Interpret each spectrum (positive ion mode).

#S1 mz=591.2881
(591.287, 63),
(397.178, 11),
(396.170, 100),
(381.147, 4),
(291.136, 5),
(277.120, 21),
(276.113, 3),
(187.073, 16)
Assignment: Candidate ion formulas, none certain: C28H44N2NaO10+ (score 0.12, explains 100%). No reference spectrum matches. It comes off at 28.8 min.

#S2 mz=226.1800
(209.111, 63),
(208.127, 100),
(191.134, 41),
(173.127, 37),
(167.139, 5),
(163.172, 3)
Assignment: The ion is C13H24NO2+. A better scan would help confirm this. Some main peaks are unassigned, so the spectrum may be mixed. It comes off at 28.8 min.

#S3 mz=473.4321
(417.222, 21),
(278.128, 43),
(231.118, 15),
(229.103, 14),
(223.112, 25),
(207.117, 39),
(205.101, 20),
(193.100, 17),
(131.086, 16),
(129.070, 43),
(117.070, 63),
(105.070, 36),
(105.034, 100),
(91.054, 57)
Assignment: By mass alone: 131.086 C10H11+, 129.070 C10H9+, 117.070 C9H9+, 105.070 C8H9+, 91.054 C7H7+. Possible markers: 91.054 (benzyl or tropylium). Candidate ion formulas, none certain: C27H57N2O4+ (score 0.30, explains 82%). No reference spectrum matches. It comes off at 28.8 min.

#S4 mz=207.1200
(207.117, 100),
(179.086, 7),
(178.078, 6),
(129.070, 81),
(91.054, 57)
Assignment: Candidate ion formulas, none certain: C13H19S+ (score 0.64, explains 67%). Under C13H19S+: fragments: 129.070 C10H9+, 91.054 C7H7+. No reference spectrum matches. It comes off at 28.9 min.

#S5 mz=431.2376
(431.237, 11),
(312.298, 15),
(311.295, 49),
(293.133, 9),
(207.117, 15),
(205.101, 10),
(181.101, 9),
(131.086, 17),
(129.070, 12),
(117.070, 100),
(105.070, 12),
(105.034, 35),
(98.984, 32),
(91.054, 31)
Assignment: By mass alone: 131.086 C10H11+, 129.070 C10H9+, 117.070 C9H9+, 105.070 C8H9+, 91.054 C7H7+. Possible markers: 91.054 (benzyl or tropylium). No formula scored well. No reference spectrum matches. It comes off at 28.9 min.

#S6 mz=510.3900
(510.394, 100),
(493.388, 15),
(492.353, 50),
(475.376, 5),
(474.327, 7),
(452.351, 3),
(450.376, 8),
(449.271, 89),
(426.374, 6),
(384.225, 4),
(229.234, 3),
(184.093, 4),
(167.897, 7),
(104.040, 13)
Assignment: The ion is C26H57NO6P+. A better scan would help confirm this. It comes off at 28.9 min.

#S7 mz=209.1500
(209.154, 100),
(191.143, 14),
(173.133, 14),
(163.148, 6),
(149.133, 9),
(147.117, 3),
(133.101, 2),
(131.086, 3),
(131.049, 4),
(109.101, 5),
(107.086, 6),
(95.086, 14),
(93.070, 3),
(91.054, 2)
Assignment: No formula scored well. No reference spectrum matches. It comes off at 28.9 min.

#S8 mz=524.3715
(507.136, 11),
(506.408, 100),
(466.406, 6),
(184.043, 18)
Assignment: The ion is C26H55NO7P+. Some main peaks are unassigned, so the spectrum may be mixed. It comes off at 29.0 min.

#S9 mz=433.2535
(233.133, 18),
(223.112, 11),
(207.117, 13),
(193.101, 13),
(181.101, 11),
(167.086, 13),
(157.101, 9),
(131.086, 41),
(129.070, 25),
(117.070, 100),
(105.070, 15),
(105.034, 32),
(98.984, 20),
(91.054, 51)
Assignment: By mass alone: 131.086 C10H11+, 129.070 C10H9+, 117.070 C9H9+, 105.070 C8H9+, 91.054 C7H7+. Possible markers: 91.054 (benzyl or tropylium). Candidate ion formulas, none certain: C20H37N2O8+ (score 0.27, explains 95%). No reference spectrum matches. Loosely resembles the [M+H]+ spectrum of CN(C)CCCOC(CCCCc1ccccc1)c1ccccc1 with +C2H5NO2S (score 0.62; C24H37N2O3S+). It comes off at 29.0 min.

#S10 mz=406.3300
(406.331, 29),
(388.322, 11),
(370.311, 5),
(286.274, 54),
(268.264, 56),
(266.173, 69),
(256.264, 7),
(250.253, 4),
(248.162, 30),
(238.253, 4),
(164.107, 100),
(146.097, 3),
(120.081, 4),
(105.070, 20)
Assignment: By mass alone: 164.107 C10H14NO+, 105.070 C8H9+. No formula scored well. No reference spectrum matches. It comes off at 29.0 min.

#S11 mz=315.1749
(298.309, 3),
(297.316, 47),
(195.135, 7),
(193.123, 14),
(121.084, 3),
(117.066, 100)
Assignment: Best ion formula, uncertain: C23H23O+. A better scan would help confirm this. Some main peaks are unassigned, so the spectrum may be mixed. It comes off at 29.2 min.

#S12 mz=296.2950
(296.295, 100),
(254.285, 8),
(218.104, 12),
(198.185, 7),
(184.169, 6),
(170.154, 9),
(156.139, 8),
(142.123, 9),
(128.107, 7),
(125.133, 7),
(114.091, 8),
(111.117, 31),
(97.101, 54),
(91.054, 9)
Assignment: Mass differences fit C2H2O to 254.285. Main product ions: 170.154 C10H20NO+, 142.123 C8H16NO+, 114.091 C6H12NO+, 111.117 C8H15+, 97.101 C7H13+, 91.054 C7H7+. Ion C19H38NO+, likely [M+H]+ of C19H37NO; structure open. It comes off at 29.2 min.

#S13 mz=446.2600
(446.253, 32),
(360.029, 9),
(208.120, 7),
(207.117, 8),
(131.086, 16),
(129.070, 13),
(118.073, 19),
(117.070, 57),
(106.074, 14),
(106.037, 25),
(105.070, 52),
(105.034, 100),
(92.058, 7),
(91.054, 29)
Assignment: By mass alone: 131.086 C10H11+, 129.070 C10H9+, 117.070 C9H9+, 105.070 C8H9+, 91.054 C7H7+. Possible markers: 91.054 (benzyl or tropylium). No formula scored well. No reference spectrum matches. It comes off at 29.2 min.

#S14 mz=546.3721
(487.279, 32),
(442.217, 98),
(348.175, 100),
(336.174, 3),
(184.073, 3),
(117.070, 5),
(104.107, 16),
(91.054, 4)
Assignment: By mass alone: 117.070 C9H9+, 104.107 C5H14NO+. Possible markers: 104.107 (choline). No formula scored well. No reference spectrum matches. It comes off at 29.2 min.

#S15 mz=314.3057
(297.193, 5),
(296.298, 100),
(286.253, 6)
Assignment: The ion is C19H40NO2+. It comes off at 29.3 min.

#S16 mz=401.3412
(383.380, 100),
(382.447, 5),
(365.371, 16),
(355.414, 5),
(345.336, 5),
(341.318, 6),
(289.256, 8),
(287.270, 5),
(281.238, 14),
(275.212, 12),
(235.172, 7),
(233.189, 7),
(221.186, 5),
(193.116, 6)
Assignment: Best ion formula, uncertain: C27H45O2+. Some main peaks are unassigned, so the spectrum may be mixed. It comes off at 29.3 min.

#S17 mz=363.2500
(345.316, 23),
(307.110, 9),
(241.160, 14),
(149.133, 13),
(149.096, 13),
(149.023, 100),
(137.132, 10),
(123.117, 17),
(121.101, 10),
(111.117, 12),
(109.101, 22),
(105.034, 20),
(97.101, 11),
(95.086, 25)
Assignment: By mass alone: 149.133 C11H17+, 123.117 C9H15+, 111.117 C8H15+, 109.101 C8H13+, 95.086 C7H11+. No formula scored well. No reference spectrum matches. It comes off at 29.3 min.

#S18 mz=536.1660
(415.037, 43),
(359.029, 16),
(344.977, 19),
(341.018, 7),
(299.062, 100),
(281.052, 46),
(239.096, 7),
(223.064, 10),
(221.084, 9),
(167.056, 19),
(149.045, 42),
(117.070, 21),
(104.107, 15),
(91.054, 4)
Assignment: By mass alone: 117.070 C9H9+, 104.107 C5H14NO+. No formula scored well. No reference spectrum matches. It comes off at 29.3 min.

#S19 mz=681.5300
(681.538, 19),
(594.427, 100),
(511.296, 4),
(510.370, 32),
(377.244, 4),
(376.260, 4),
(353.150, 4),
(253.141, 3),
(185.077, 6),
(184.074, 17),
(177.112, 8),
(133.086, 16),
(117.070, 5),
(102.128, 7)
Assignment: By mass alone: 117.070 C9H9+, 102.128 C6H16N+. No formula scored well. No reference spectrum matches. It comes off at 29.5 min.

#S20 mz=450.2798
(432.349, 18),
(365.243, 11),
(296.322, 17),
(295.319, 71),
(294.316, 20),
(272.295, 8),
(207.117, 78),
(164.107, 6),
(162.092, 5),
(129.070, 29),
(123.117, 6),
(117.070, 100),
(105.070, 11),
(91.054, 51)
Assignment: By mass alone: 129.070 C10H9+, 123.117 C9H15+, 117.070 C9H9+, 105.070 C8H9+, 91.054 C7H7+. Possible markers: 91.054 (benzyl or tropylium). No formula scored well. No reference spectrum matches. It comes off at 29.6 min.

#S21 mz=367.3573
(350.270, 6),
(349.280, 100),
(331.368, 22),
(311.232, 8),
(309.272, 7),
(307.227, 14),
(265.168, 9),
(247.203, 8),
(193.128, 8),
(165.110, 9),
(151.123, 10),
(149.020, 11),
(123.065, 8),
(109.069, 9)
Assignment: Best ion formula, uncertain: C24H47O2+. Some main peaks are unassigned, so the spectrum may be mixed. It comes off at 29.7 min.

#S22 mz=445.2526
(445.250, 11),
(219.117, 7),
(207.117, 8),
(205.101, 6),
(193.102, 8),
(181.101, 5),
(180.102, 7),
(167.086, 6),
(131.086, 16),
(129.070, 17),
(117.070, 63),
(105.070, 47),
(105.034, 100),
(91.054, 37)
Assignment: By mass alone: 131.086 C10H11+, 129.070 C10H9+, 117.070 C9H9+, 105.070 C8H9+, 91.054 C7H7+. Possible markers: 91.054 (benzyl or tropylium). Candidate ion formulas, none certain: C33H33O+ (score 0.48, explains 93%); C25H37N2O3S+ (score 0.13, explains 100%). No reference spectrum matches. It comes off at 29.7 min.

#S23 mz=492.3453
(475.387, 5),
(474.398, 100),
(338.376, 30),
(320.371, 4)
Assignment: The ion is C25H51NO6P+. A better scan would help confirm this. Some main peaks are unassigned, so the spectrum may be mixed. It comes off at 29.8 min.

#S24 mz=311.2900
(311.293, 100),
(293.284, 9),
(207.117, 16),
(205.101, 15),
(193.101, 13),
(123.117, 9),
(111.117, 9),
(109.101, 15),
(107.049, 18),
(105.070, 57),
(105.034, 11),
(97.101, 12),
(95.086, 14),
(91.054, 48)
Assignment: By mass alone: 109.101 C8H13+, 107.049 C7H7O+, 105.070 C8H9+, 95.086 C7H11+, 91.054 C7H7+. Possible markers: 91.054 (benzyl or tropylium). No formula scored well. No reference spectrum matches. It comes off at 29.8 min.

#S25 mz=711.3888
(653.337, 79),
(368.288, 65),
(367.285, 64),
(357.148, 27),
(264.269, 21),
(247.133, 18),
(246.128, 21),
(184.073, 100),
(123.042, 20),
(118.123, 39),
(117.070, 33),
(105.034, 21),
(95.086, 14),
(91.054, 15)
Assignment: By mass alone: 118.123 C6H16NO+, 117.070 C9H9+, 95.086 C7H11+, 91.054 C7H7+. No formula scored well. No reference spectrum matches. It comes off at 29.8 min.

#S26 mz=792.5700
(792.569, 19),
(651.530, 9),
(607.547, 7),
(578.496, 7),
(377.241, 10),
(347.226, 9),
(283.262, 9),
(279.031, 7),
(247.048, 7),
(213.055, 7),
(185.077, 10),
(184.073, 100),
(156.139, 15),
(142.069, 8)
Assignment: By mass alone: 156.139 C9H18NO+. No formula scored well. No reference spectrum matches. It comes off at 29.8 min.

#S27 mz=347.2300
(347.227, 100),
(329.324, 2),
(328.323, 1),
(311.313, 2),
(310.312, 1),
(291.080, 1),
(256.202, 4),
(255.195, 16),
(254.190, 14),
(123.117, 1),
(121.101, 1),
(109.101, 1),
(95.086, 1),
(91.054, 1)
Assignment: By mass alone: 123.117 C9H15+, 121.101 C9H13+, 109.101 C8H13+, 95.086 C7H11+, 91.054 C7H7+. No formula scored well. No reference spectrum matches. It comes off at 30.0 min.

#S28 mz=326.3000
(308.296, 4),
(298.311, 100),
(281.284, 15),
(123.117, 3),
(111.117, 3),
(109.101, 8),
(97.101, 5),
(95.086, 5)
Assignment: By mass alone: 109.101 C8H13+, 95.086 C7H11+. No formula scored well. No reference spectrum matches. It comes off at 30.0 min.

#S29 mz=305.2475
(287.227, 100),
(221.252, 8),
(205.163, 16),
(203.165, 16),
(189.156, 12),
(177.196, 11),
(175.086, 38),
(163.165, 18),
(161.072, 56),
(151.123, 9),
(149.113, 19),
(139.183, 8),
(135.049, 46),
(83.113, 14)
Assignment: The ion is C20H33O2+. A better scan would help confirm this. Some main peaks are unassigned, so the spectrum may be mixed. It comes off at 30.0 min.

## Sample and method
Sample origin: Homo sapiens
Acquired on: LTQ Orbitrap Velos
Study design: Lipidomics of primary human airway epithelial cells infected with recombinant icMERS-CoV or mock-treated, sampled over a 0 to 48 h time course. The design compares infected with time-matched mock cells to define the host lipid response.
Preparation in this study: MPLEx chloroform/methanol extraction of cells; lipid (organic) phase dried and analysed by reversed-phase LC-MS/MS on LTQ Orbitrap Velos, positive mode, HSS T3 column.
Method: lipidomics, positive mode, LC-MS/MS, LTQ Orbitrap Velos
Material: primary human airway epithelial cells
Treatment: mock infection
Time: 36 h
Extract: MPLEx chloroform/methanol, lipid phase
Dataset: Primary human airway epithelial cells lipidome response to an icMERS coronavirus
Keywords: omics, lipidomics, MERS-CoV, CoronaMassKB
